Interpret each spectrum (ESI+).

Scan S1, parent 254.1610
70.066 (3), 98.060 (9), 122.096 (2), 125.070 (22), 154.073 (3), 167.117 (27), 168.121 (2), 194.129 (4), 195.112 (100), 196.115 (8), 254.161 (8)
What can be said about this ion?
Tentatively Verpacamide A, NC(N)=NCCCC1NC(=O)C2CCCN2C1=O or a related isomer (C11H19N5O2, [M+H]+). Likely class: Carboxylic acids and derivatives. Elutes at 0.4 min.
Assigned peaks: 98.060: C5H8NO+; 125.070: C6H9N2O+; 167.117: C9H15N2O+ loss of C2H5N3O; 195.112: C10H15N2O2+ loss of CH5N3; 254.161: C11H20N5O2+ (precursor)
Possible structures for C11H19N5O2 [M+H]+ (probability): Verpacamide A, NC(N)=NCCCC1NC(=O)C2CCCN2C1=O (0.68); something else (0.32)

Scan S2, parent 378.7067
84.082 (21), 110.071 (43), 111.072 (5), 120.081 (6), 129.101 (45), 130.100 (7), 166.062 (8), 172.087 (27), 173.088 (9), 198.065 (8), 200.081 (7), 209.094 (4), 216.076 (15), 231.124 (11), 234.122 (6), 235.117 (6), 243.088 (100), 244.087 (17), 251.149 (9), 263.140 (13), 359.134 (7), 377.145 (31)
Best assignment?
Small ions: 120.081 C8H10N+, 84.082 C5H10N+. Commonly read as 84.082 (lysine or pipecolate immonium), though other structures fit. Elutes at 3.3 min.

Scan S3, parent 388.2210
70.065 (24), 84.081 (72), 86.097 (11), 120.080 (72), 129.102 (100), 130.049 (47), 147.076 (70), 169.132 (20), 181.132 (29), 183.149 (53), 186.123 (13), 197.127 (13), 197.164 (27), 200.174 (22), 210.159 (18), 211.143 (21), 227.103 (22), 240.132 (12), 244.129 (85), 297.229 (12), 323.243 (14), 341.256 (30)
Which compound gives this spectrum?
Small ions: 147.076 C5H11N2O3+, 130.049 C5H8NO3+, 120.080 C8H10N+, 86.097 C5H12N+, 84.081 C5H10N+, 70.065 C4H8N+. Commonly read as 120.080 (phenylalanine immonium), 84.081 (lysine or pipecolate immonium), 70.065 (proline immonium), though other structures fit. Elutes at 3.4 min.

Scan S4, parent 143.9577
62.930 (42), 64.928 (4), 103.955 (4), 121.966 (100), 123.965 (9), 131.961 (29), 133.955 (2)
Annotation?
Likely inorganic or metal-containing ion. Elutes at 10.9 min.

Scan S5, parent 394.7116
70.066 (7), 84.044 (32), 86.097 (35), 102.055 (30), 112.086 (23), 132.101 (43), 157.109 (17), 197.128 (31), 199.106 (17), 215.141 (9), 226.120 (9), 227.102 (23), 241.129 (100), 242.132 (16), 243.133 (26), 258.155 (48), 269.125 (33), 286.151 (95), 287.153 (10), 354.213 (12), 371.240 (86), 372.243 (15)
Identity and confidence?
Small ions: 112.086 C5H10N3+, 102.055 C4H8NO2+, 86.097 C5H12N+, 84.044 C4H6NO+, 70.066 C4H8N+. Commonly read as 86.097 (leucine or isoleucine immonium), 84.044 (glutamate or glutamine fragment), though other structures fit. Elutes at 3.4 min.

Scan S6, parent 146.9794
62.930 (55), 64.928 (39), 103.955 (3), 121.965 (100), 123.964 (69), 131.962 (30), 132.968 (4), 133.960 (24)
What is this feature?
Likely inorganic or metal-containing ion. Elutes at 9.6 min.

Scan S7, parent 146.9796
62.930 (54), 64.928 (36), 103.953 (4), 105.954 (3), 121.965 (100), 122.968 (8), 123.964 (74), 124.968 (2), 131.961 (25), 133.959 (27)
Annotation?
Likely inorganic or metal-containing ion. Elutes at 10.2 min.

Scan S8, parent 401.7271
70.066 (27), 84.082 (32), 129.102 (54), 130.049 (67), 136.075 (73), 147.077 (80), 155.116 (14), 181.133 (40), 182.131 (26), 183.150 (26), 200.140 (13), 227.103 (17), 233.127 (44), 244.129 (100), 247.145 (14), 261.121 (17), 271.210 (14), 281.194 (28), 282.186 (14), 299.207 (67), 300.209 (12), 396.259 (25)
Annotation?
Small ions: 130.049 C5H8NO3+, 84.082 C5H10N+, 70.066 C4H8N+. Commonly read as 84.082 (lysine or pipecolate immonium), 70.066 (proline immonium), though other structures fit. Elutes at 2.9 min.

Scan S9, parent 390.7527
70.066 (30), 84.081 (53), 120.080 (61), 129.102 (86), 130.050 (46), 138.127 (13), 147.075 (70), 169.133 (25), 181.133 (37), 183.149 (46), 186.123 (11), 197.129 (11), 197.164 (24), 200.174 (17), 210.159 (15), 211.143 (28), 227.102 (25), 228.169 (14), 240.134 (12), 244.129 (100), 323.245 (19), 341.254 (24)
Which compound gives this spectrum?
Small ions: 147.075 C5H11N2O3+, 130.050 C5H8NO3+, 120.080 C8H10N+, 84.081 C5H10N+, 70.066 C4H8N+. Commonly read as 120.080 (phenylalanine immonium), 84.081 (lysine or pipecolate immonium), 70.066 (proline immonium), though other structures fit. Elutes at 3.4 min.

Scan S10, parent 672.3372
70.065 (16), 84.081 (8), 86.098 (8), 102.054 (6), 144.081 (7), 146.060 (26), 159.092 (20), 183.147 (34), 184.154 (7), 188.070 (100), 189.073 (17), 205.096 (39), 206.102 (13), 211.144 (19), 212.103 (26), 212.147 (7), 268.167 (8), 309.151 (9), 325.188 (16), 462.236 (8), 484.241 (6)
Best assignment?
Small ions: 144.081 C10H10N+, 102.054 C4H8NO2+, 84.081 C5H10N+, 70.065 C4H8N+. Commonly read as 70.065 (proline immonium), though other structures fit. Elutes at 4.4 min.

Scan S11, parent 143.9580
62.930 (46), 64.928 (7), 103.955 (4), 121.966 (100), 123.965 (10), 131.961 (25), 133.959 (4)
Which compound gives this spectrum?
Likely inorganic or metal-containing ion. Elutes at 11.0 min.

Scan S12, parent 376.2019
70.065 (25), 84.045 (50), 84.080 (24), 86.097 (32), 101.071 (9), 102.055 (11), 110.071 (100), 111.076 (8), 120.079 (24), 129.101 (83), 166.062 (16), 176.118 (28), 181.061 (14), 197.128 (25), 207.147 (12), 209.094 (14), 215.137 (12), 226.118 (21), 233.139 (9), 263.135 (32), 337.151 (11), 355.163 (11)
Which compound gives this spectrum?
Small ions: 102.055 C4H8NO2+, 101.071 C4H9N2O+, 86.097 C5H12N+, 84.080 C5H10N+, 84.045 C4H6NO+, 70.065 C4H8N+. Commonly read as 86.097 (leucine or isoleucine immonium), 84.080 (lysine or pipecolate immonium), 84.045 (glutamate or glutamine fragment), though other structures fit. Elutes at 3.7 min.

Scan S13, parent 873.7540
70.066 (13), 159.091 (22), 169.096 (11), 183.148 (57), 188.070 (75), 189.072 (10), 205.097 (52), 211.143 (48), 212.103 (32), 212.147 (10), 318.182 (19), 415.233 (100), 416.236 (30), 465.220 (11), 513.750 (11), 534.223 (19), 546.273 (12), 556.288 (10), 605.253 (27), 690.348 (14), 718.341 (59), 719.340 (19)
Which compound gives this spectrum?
Small ions: 70.066 C4H8N+. Elutes at 4.6 min.

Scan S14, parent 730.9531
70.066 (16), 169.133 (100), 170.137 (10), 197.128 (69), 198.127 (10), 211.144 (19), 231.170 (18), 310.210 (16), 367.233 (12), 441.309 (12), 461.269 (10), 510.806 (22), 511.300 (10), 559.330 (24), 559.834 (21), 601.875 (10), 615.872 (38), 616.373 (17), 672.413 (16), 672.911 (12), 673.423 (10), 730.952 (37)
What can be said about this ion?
Small ions: 70.066 C4H8N+. Commonly read as 70.066 (proline immonium), though other structures fit. Elutes at 4.9 min.

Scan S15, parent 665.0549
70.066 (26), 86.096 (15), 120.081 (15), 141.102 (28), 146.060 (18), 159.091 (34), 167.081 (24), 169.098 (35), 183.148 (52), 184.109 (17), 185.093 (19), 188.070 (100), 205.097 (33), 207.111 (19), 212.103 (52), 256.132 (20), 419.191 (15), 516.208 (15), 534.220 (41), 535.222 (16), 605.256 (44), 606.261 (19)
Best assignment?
Small ions: 159.091 C10H11N2+, 120.081 C8H10N+, 86.096 C5H12N+. Commonly read as 159.091 (tryptophan immonium), 86.096 (leucine or isoleucine immonium), though other structures fit. Elutes at 4.6 min.

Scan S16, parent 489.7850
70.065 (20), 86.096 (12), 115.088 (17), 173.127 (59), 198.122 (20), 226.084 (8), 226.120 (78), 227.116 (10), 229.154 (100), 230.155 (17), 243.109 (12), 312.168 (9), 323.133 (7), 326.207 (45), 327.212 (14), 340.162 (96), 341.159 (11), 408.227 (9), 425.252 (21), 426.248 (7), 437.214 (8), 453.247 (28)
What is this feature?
Small ions: 115.088 C5H11N2O+, 86.096 C5H12N+, 70.065 C4H8N+. Commonly read as 70.065 (proline immonium), though other structures fit. Elutes at 4.2 min.

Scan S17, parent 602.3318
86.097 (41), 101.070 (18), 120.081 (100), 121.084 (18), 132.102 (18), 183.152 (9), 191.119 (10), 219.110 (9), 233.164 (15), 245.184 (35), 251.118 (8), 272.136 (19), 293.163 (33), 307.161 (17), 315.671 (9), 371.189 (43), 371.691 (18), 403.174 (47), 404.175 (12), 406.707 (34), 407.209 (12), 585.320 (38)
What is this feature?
Small ions: 120.081 C8H10N+, 101.070 C4H9N2O+, 86.097 C5H12N+. Commonly read as 120.081 (phenylalanine immonium), 86.097 (leucine or isoleucine immonium), though other structures fit. Elutes at 4.7 min.

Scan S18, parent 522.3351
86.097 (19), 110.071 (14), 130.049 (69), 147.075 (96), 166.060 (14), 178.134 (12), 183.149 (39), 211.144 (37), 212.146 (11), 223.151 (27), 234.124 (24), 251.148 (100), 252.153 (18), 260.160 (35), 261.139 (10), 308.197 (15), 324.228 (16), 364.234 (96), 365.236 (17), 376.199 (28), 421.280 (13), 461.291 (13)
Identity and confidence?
Small ions: 147.075 C5H11N2O3+, 130.049 C5H8NO3+, 86.097 C5H12N+. Commonly read as 86.097 (leucine or isoleucine immonium), though other structures fit. Elutes at 4.7 min.

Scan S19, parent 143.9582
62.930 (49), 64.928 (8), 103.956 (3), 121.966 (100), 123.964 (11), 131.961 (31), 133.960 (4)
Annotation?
Likely inorganic or metal-containing ion. Elutes at 11.0 min.

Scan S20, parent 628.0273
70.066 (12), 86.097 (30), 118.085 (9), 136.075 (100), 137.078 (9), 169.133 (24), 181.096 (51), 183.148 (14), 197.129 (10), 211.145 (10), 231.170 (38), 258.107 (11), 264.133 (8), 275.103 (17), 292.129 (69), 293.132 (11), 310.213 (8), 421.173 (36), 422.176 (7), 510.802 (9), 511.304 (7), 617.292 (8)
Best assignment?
Small ions: 118.085 C5H12NO2+, 86.097 C5H12N+, 70.066 C4H8N+. Commonly read as 86.097 (leucine or isoleucine immonium), though other structures fit. Elutes at 4.9 min.

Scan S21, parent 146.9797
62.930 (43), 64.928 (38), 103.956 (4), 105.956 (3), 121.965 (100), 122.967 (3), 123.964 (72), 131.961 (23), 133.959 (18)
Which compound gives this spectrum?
Likely inorganic or metal-containing ion. Elutes at 10.7 min.

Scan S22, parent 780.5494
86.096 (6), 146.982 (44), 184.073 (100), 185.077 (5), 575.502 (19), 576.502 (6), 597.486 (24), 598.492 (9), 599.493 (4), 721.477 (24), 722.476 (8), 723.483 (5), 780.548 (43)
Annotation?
Ion formula probably C42H80NNaO8P+. Elutes at 9.4 min.
Assigned peaks: 86.096: C5H12N+; 146.982: C2H5NaO4P+; 721.477: C39H71NaO8P+ loss of C3H9N; 722.476: C38H70NNaO8P+ loss of C4H10; 780.548: C42H80NNaO8P+ (precursor)

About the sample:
Source given for the study: food metagenome
Mass spectrometer: maXis
Sample: material: food; method: C18 reverse phase, positive ESI, maXis Impact HD; extract: ethanol-water
Dataset: GFOP - Food - Plate1-26;28
